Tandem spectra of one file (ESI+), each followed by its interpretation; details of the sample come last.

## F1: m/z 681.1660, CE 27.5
strong (>30%): 271.060 [C15H11O5+]
medium (5-30%): 433.113 [C21H21O10+] 85.029 [C4H5O2+]
Call: [M+H]+ of C30H32O18; a weak lead is O=C(O)CC(=O)OCC1OC(Oc2ccc(-c3cc(=O)c4c(O)cc(OC5OC(CO)C(O)C(O)C5O)cc4o3)cc2)C(O)C(O)C1O or something close to it.

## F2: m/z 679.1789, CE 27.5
strong (>30%): 381.094 [C19H18NaO7+]
weak (<5%): 351.047 [C17H12NaO7+]
Call: Best ion formula, uncertain: C36H32NaO12+.

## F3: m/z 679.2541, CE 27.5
strong (>30%): 151.039 [C8H7O3+]
medium (5-30%): 395.149 [C23H23O6+]
weak (<5%): 95.050 [C6H7O+] 285.112 [C17H17O4+]
Call: Best ion formula, uncertain: C40H39O10+.

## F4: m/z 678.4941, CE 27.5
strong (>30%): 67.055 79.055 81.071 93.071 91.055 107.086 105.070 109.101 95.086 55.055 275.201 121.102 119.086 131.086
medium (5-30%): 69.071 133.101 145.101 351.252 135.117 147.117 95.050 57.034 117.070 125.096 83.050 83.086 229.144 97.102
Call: Fragments with one fitting formula: 147.117 C11H15+, 145.101 C11H13+, 135.117 C10H15+, 133.101 C10H13+, 131.086 C10H11+, 125.096 C8H13O+, 121.102 C9H13+, 119.086 C9H11+, 117.070 C9H9+, 109.101 C8H13+, 107.086 C8H11+, 105.070 C8H9+, 97.102 C7H13+. No formula scored well. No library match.

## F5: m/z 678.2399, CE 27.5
strong (>30%): 395.149 [C23H23O6+]
medium (5-30%): 311.092 [C18H15O5+] 339.087 [C19H15O6+] 279.066 [C17H11O4+] 307.061 [C18H11O5+] 643.203 [C32H35O14+ (loss of H2O + NH3)] 335.128 [C21H19O4+] 364.131 [C22H20O5+•] 363.123 [C22H19O5+] 367.154 [C22H23O5+] 308.068 264.042 293.044 [C17H9O5+]
weak (<5%): 191.070 [C11H11O3+]
Call: Best ion formula, uncertain: C32H40NO15+.

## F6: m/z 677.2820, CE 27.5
strong (>30%): 319.129 [C16H19N2O5+] 259.108 [C14H15N2O3+] 301.118 [C16H17N2O4+]
medium (5-30%): 204.066 [C11H10NO3+] 337.140 [C16H21N2O6+] 172.039 [C10H6NO2+] 214.087 [C13H12NO2+] 659.272 [C35H39N4O9+ (loss of H2O)] 273.123 [C15H17N2O3+] 203.118 [C12H15N2O+] 186.091 [C12H12NO+] 108.081 [C7H10N+] 231.113 [C13H15N2O2+] 677.277 [C35H41N4O10+ (precursor)] 255.113 [C15H15N2O2+] 138.092 [C8H12NO+] 645.254 110.097 [C7H12N+] 446.172 [C25H24N3O5+]
weak (<5%): 215.082 [C12H11N2O2+] 166.087 [C9H12NO2+] 599.250 [C33H35N4O7+ (loss of C2H6O3)]
Call: Best ion formula, uncertain: C35H41N4O10+. The call may need more than this one scan.

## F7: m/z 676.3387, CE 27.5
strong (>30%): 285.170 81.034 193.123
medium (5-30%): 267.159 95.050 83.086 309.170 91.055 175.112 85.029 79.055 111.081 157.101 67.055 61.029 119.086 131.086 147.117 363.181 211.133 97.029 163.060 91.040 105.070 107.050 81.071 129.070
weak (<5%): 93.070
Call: Fragments with one fitting formula: 163.060 C6H11O5+, 157.101 C12H13+, 147.117 C11H15+, 131.086 C10H11+, 129.070 C10H9+, 119.086 C9H11+, 111.081 C7H11O+, 107.050 C7H7O+, 105.070 C8H9+, 95.050 C6H7O+, 91.055 C7H7+. No formula scored well. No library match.

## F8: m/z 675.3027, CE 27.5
strong (>30%): 520.208 [C28H30N3O7+] 339.134 [C19H19N2O4+] 552.234 [C29H34N3O8+]
medium (5-30%): 367.129 [C20H19N2O5+] 355.129 [C19H19N2O5+] 166.087 [C9H12NO2+] 138.091 [C8H12NO+] 488.182 [C27H26N3O6+] 279.113 [C17H15N2O2+] 265.098 [C16H13N2O2+] 327.134 [C18H19N2O4+] 335.102 [C19H15N2O4+] 267.113 [C16H15N2O2+] 283.108 [C16H15N2O3+]
weak (<5%): 110.097 [C7H12N+] 237.102 [C15H13N2O+] 311.103 [C17H15N2O4+] 249.103 [C16H13N2O+] 294.101 251.118 [C16H15N2O+] 289.097 [C18H13N2O2+] 611.249 253.097 [C15H13N2O2+] 354.121 293.129 [C18H17N2O2+] 326.125 521.212
Call: Best ion formula, uncertain: C36H43N4O9+. The call may need more than this one scan.

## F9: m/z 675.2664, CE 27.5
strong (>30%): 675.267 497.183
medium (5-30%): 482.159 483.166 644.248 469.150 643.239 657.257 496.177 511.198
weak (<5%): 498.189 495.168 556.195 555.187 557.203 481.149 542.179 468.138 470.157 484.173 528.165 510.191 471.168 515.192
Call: Losses from the precursor: H2O to 657.257, CH4O to 643.239. Tentative formulas, best first: C35H39N4O10+ 0.44. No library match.

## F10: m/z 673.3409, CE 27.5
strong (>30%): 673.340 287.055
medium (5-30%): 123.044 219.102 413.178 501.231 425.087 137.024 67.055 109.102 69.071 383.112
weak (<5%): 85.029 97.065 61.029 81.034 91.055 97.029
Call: Fragments with one fitting formula: 123.044 C7H7O2+, 109.102 C8H13+, 97.065 C6H9O+. Tentative formulas, best first: C31H54NaO14+ 0.22. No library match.

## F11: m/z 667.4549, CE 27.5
strong (>30%): 667.455 [C39H64NaO7+ (precursor)]
medium (5-30%): 333.204 [C18H30NaO4+] 389.230 [C21H34NaO5+]
weak (<5%): 81.071 [C6H9+] 67.055 [C5H7+] 93.070 [C7H9+] 95.086 [C7H11+] 91.055 [C7H7+] 79.055 [C6H7+] 105.070 [C8H9+] 109.102 [C8H13+] 69.071 [C5H9+] 107.086 [C8H11+] 581.382 [C34H54NaO6+ (loss of C5H10O)] 55.055 [C4H7+] 119.086 [C9H11+] 121.101 [C9H13+] 335.260 133.102 [C10H13+] 135.118 [C10H15+] 145.101 [C11H13+] 147.117 [C11H15+] 203.071 [C12H11O3+] 333.241 [C19H34NaO3+] 131.086 [C10H11+] 57.071 [C4H9+] 315.194 [C18H28NaO3+] 57.034 [C3H5O+]
Call: Best ion formula, uncertain: C39H64NaO7+.

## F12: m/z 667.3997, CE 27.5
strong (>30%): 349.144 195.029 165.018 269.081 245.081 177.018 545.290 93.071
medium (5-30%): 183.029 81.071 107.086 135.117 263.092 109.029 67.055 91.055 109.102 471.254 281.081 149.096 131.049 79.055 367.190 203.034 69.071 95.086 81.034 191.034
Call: Fragments with one fitting formula: 149.096 C10H13O+, 135.117 C10H15+, 109.102 C8H13+, 109.029 C6H5O2+, 107.086 C8H11+, 91.055 C7H7+. Tentative formulas, best first: C43H55O6+ 0.37. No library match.

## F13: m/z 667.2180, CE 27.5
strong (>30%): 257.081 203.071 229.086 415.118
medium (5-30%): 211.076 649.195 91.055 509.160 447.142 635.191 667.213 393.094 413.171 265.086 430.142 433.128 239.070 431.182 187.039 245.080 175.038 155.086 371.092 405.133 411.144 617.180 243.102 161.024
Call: Losses from the precursor: CH4O to 635.191. Fragments with one fitting formula: 155.086 C12H11+. No formula scored well. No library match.

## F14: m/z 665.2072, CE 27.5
strong (>30%): 167.071 [C9H11O3+]
medium (5-30%): 181.050 [C9H9O4+] 417.155 [C22H25O8+] 665.208 [C31H37O16+ (precursor)] 173.060 [C11H9O2+] 387.144 [C21H23O7+] 145.065 [C10H9O+] 123.044 [C7H7O2+] 233.081 [C13H13O4+] 117.070 [C9H9+]
weak (<5%): 85.029 [C4H5O2+] 205.086 [C12H13O3+] 235.097 [C13H15O4+]
Call: C31H37O16+; most likely C31H36O16 as [M+H]+. No structure assigned.

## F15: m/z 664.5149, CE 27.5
strong (>30%): 81.071 [C6H9+] 67.055 [C5H7+] 95.086 [C7H11+] 93.071 [C7H9+] 79.055 [C6H7+] 91.055 [C7H7+] 105.070 [C8H9+] 119.086 [C9H11+] 107.086 [C8H11+] 109.102 [C8H13+] 337.274 [C21H37O3+] 69.071 [C5H9+] 145.101 [C11H13+] 133.101 [C10H13+]
medium (5-30%): 121.101 [C9H13+] 131.086 [C10H11+] 55.055 [C4H7+] 147.117 [C11H15+] 83.086 [C6H11+] 159.117 [C12H15+] 117.070 [C9H9+] 57.034 [C3H5O+] 57.071 [C4H9+] 135.117 [C10H15+] 275.201 [C18H27O2+] 99.081 [C6H11O+] 71.086 [C5H11+] 611.464
Call: Best ion formula, uncertain: C39H70NO7+.

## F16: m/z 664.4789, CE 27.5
strong (>30%): 137.060 [C8H9O2+] 277.180 [C17H25O3+] 611.431 [C38H59O6+ (loss of 2 H2O + NH3)] 81.071 [C6H9+] 335.258 [C21H35O3+]
medium (5-30%): 95.086 [C7H11+] 67.055 [C5H7+] 93.071 [C7H9+] 351.217 [C20H31O5+] 79.055 [C6H7+] 111.045 [C6H7O2+] 109.065 [C7H9O+] 107.086 [C8H11+] 119.086 [C9H11+] 91.055 [C7H7+] 295.191 [C17H27O4+] 55.055 [C4H7+] 231.175 [C16H23O+] 105.071 [C8H9+] 121.101 [C9H13+] 135.117 [C10H15+] 161.096 [C11H13O+] 147.117 [C11H15+] 109.101 [C8H13+] 133.102 [C10H13+] 55.019 [C3H3O+] 69.071 [C5H9+] 249.185 [C16H25O2+]
Call: C38H66NO8+; most likely C38H62O8 as [M+NH4]+. No structure assigned.

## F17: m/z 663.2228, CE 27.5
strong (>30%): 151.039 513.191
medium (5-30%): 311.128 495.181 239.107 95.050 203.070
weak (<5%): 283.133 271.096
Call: Tentative formulas, best first: C39H35O10+ 0.62. Top candidate: [M+H]+ of C39H34O10. Assuming C39H35O10+: peaks explained: 513.191 C31H29O7+, 495.181 C31H27O6+, 311.128 C19H19O4+, 283.133 C18H19O3+, 271.096 C16H15O4+, 239.107 C16H15O2+, 203.070 C12H11O3+, 151.039 C8H7O3+, 95.050 C6H7O+. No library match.

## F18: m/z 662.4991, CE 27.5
strong (>30%): 67.055 [C5H7+] 81.071 [C6H9+] 107.086 [C8H11+] 93.070 [C7H9+] 335.258 [C21H35O3+] 79.055 [C6H7+] 91.055 [C7H7+] 87.045 [C4H7O2+] 95.086 [C7H11+] 275.201 [C18H27O2+] 119.086 [C9H11+] 227.128 [C12H19O4+] 105.070 [C8H9+] 349.238 [C21H33O4+] 609.452 [C39H61O5+ (loss of 2 H2O + NH3)] 145.101 [C11H13+] 121.102 [C9H13+] 109.101 [C8H13+] 55.055 [C4H7+] 147.117 [C11H15+] 69.071 [C5H9+] 133.101 [C10H13+]
medium (5-30%): 131.086 [C10H11+] 159.117 [C12H15+] 125.096 [C8H13O+] 97.102 [C7H13+] 83.086 [C6H11+] 189.112 [C9H17O4+]
Call: Best ion formula, uncertain: C39H68NO7+.

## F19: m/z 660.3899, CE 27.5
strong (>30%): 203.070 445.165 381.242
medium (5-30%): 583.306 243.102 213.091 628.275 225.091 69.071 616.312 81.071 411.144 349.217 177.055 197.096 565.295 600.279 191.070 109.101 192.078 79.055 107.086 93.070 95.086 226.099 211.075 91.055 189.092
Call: Fragments with one fitting formula: 109.101 C8H13+, 107.086 C8H11+, 93.070 C7H9+, 91.055 C7H7+. Tentative formulas, best first: C40H54NO7+ 0.44. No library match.

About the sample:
Source given for the study: Amorpha fruticosa
MS platform: Q Exactive
Data set: Reference metabolome of Amorpha fruticosa, several tissues, redundant spectra removed
